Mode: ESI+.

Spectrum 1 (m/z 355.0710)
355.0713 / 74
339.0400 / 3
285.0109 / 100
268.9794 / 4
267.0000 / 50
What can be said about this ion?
Likely siloxane background ion. Estimated probability 0.95. RT 17.0 min.

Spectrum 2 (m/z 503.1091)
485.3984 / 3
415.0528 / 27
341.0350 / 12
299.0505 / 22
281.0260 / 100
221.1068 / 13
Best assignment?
Likely siloxane background ion. A better scan would help confirm this. Estimated probability 0.93. RT 17.0 min.

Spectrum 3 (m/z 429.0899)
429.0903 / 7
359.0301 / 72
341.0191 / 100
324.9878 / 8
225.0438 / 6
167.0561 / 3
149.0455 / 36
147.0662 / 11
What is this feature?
Likely siloxane background ion. Estimated probability 0.95. RT 17.0 min.

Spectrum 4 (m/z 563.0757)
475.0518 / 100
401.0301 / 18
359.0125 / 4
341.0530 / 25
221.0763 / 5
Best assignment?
Likely siloxane background ion. A better scan would help confirm this. Estimated probability 0.93. RT 17.2 min.

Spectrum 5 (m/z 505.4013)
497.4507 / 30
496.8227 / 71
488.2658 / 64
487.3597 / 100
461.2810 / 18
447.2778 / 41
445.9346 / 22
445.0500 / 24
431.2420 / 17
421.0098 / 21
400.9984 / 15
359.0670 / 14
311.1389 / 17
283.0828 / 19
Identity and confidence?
Best ion formula, uncertain: C30H53N2O4+. A better scan would help confirm this. RT 17.2 min.

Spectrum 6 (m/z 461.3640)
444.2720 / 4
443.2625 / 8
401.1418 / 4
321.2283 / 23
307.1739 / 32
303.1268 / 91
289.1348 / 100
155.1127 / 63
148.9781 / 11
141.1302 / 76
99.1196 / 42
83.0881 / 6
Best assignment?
Best ion formula, uncertain: C29H49O4+. A better scan would help confirm this. Some main peaks are unassigned, so the spectrum may be mixed. RT 17.3 min.

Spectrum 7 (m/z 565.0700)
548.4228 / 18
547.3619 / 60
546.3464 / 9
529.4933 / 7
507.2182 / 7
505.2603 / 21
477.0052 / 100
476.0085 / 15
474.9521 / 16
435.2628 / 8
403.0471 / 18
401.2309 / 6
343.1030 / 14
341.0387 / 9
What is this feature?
Likely siloxane background ion. A better scan would help confirm this. Estimated probability 0.93. RT 17.3 min.

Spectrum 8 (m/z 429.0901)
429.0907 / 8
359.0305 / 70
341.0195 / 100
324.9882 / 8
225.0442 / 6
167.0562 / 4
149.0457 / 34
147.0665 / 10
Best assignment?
Likely siloxane background ion. Estimated probability 0.95. RT 17.4 min.

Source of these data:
Instrument: LTQ Velos ETD
Study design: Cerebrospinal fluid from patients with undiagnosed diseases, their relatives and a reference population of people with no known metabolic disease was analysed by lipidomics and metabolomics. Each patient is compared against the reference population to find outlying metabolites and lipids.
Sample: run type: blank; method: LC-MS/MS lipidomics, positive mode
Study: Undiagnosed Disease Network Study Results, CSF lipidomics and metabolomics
